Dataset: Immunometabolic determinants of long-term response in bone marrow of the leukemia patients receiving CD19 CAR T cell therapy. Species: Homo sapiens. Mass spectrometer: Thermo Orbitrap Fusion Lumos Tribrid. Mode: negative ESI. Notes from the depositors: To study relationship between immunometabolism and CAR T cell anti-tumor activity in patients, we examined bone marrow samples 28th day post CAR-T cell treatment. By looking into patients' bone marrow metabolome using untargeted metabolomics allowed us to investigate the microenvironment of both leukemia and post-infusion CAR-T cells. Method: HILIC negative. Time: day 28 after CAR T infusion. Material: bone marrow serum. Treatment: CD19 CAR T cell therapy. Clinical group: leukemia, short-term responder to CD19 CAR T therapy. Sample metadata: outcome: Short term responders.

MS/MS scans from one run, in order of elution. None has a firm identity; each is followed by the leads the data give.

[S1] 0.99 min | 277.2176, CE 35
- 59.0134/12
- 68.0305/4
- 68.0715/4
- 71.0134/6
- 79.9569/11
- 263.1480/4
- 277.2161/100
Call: Tentative composition C18H29O2-. Another ion of the same compound would help confirm this.

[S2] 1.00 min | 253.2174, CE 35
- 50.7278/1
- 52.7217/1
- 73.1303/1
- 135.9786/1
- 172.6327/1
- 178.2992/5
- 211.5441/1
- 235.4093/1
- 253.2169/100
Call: Tentative composition C16H29O2-. Another ion of the same compound would help confirm this.

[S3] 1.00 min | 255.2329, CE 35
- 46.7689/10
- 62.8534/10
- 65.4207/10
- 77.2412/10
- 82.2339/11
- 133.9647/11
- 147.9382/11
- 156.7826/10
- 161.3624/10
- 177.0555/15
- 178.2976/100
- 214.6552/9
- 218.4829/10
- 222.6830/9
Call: The ion is C16H31O2-. Much of the strong signal is not assigned to this ion.

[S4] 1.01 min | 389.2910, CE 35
- 59.0134/100 = C2H3O2-
- 60.0168/10
Call: Tentative composition C21H41O6-.

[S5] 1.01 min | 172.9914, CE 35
- 79.9569/12
- 93.0341/100 = C6H5O- (*Oc1ccccc1)
- 172.9907/5 = C6H5O4S- precursor
Call: [M-H]- of C6H6O4S: Phenylsulfate, O=S(=O)(O)Oc1ccccc1. Class: Organic sulfuric acids and derivatives.
Structure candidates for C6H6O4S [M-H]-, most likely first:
  Phenylsulfate, O=S(=O)(O)Oc1ccccc1, p=0.94
  something else, p=0.06

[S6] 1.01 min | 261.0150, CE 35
- 102.0218/3
- 105.0215/3
- 114.0218/25
- 115.0296/12
- 129.0452/14 = C8H5N2-
- 157.0401/2
- 161.0150/83
- 162.0228/100
- 181.0499/3
- 182.0289/33 = C8H4F2N2O-•
- 193.0071/2
- 210.0096/2
- 241.0080/5 = C9H6FN2O3S- (HF lost)
- 261.0140/41 = C9H7F2N2O3S- precursor
Call: [M-H]- of C9H8F2N2O3S; a weak lead is 6-(difluoromethoxy)-2-methylsulfonyl-1H-benzimidazole, CS(=O)(=O)c1nc2ccc(OC(F)F)cc2[nH]1 or something close to it.
Structure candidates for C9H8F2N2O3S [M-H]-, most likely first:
  6-(difluoromethoxy)-2-methylsulfonyl-1H-benzimidazole, CS(=O)(=O)c1nc2ccc(OC(F)F)cc2[nH]1, p=0.41
  something else, p=0.59

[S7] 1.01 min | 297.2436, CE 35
- 57.0342/10 = C3H5O-
- 59.0134/24 = C2H3O2-
- 69.0343/4 = C4H5O-
- 71.0134/4 = C3H3O2-
- 71.0499/7 = C4H7O-
- 78.9590/2
- 79.9570/3
- 83.0498/10 = C5H7O-
- 85.0654/7 = C5H9O-
- 97.0655/3 = C6H9O-
- 99.0810/4 = C6H11O-
- 111.0812/3 = C7H11O-
- 113.0966/4 = C7H13O-
- 127.1122/4 = C8H15O-
- 141.1280/3 = C9H17O-
- 149.0093/6
- 167.1438/2 = C11H19O-
- 183.0115/34
- 183.1385/8 = C11H19O2-
- 184.0195/11
- 198.0353/2
- 217.0496/4
- 225.2219/4 = C15H29O- (C3H4O2 lost)
- 237.2219/4 = C16H29O- (C2H4O2 lost)
- 251.2375/3 = C17H31O- (CH2O2 lost)
- 253.2537/8
- 279.2315/4 = C18H31O2- (H2O lost)
- 297.2430/100 = C18H33O3- precursor
Call: The ion is C18H33O3-.

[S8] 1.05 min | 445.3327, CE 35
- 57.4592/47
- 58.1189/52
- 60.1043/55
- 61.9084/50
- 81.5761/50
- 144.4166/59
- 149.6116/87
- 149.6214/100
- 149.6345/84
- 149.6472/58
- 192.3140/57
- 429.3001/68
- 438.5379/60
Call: Tentative composition C28H45O4-. Much of the strong signal is not assigned to this ion.

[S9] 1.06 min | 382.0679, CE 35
- 161.0150/17
- 161.9887/3
- 162.0228/10 = C5H8NO3S-
- 178.9914/3
- 209.9896/7
- 229.9957/100 = C8H4F2N2O2S-•
Call: Ion C16H14F2N3O4S-, likely [M-H]- of C16H15F2N3O4S; structure open. Class: Benzimidazoles.
Structure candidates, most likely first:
  Pantoprazole, COc1ccnc(CS(=O)c2nc3cc(OC(F)F)ccc3[nH]2)c1OC as [M-H]-, p=0.30
  Cc1cccnc1CS(=O)c1nc2ccc(OC(F)F)cc2[nH]1 as [M+HCOO]-, p=0.04
  something else, p=0.66

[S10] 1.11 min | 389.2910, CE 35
- 59.0134/100 = C2H3O2-
Call: The ion is C21H41O6-. A better scan would help confirm this.

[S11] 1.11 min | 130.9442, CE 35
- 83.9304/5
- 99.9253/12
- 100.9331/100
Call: Likely inorganic or metal-containing ion.

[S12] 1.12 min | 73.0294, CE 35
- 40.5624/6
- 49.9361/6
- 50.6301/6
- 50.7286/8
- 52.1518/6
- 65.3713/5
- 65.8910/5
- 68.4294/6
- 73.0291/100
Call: Tentative composition C3H5O2-. May be an in-source fragment.

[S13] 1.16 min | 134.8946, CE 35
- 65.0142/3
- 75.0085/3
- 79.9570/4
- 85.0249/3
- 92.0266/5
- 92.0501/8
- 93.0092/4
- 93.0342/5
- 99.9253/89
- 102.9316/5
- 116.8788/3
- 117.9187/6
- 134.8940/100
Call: Likely inorganic or metal-containing ion. A better scan would help confirm this.

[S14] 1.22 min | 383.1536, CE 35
- 96.9596/100 = HO4S-
- 229.9958/6
- 230.9988/5
- 383.1520/12 = C19H27O6S- precursor
Call: Ion C19H27O6S-, likely [M-H]- of C19H28O6S; structure open.
Structure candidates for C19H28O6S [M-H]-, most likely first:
  3beta-sulfooxy-16alpha-hydroxy-androst-5-en-17-one, CC12CCC3C(CC=C4CC(OS(=O)(=O)O)CCC43C)C1CC(O)C2=O, p=0.40
  CC12CCC3C(C(O)C=C4CC(OS(=O)(=O)O)CCC43C)C1CCC2=O, p=0.05
  CC12CCC3C(CC=C4CC(O)CCC43C)C1CC(OS(=O)(=O)O)C2=O, p=0.03
  something else, p=0.52

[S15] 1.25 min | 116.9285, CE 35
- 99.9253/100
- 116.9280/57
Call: Likely inorganic or metal-containing ion. A better scan would help confirm this.

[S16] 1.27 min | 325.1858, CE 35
- 59.0134/3
- 79.9569/3
- 119.0496/2
- 170.0036/4
- 183.0113/100 = C8H7O3S-
- 184.0191/18 = C8H8O3S-•
- 197.0269/9 = C9H9O3S-
- 198.0347/5
- 325.1833/88 = C18H29O3S- precursor
Call: [M-H]- of C18H30O3S; a weak lead is 4-dodecan-6-ylbenzenesulfonic acid, CCCCCCC(CCCCC)c1ccc(S(=O)(=O)O)cc1 or something close to it. Class: Benzene and substituted derivatives.
Structure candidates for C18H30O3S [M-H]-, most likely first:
  4-dodecan-3-ylbenzenesulfonic acid, CCCCCCCCCC(CC)c1ccc(S(=O)(=O)O)cc1, p=0.30
  4-dodecan-2-ylbenzenesulfonic acid, CCCCCCCCCCC(C)c1ccc(S(=O)(=O)O)cc1, p=0.09
  4-dodecan-6-ylbenzenesulfonic acid, CCCCCCC(CCCCC)c1ccc(S(=O)(=O)O)cc1, p=0.03
  4-(4,6,8-trimethylnonan-3-yl)benzenesulfonic acid, CCC(c1ccc(S(=O)(=O)O)cc1)C(C)CC(C)CC(C)C, p=0.03
  something else, p=0.55

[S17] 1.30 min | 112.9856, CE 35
- 40.0189/4
- 68.9953/100 = CF3- (CO2 lost)
Call: [M-H]- of C2HF3O2; a weak lead is Trifluoroacetic acid, O=C(O)C(F)(F)F or something close to it. Class: Carboxylic acids and derivatives.
Structure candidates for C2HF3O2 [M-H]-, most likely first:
  Trifluoroacetic acid, O=C(O)C(F)(F)F, p=0.49
  something else, p=0.51

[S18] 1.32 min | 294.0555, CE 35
- 92.0501/14 = C6H6N-
- 134.0605/100 = C8H8NO-
- 150.0554/7 = C8H8NO2-
- 198.0222/79 = C8H8NO3S- (C4H4N2O lost)
- 294.0544/2 = C12H12N3O4S- precursor
Call: Tentatively Acetyl-sulfamethoxazole, CC(=O)Nc1ccc(S(=O)(=O)Nc2cc(C)on2)cc1 (C12H13N3O4S, [M-H]-). Class: Benzene and substituted derivatives.
Structure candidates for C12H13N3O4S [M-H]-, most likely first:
  Acetyl-sulfamethoxazole, CC(=O)Nc1ccc(S(=O)(=O)Nc2cc(C)on2)cc1, p=0.53
  something else, p=0.47

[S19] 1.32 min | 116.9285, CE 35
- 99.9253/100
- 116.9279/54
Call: Likely inorganic or metal-containing ion. A better scan would help confirm this.
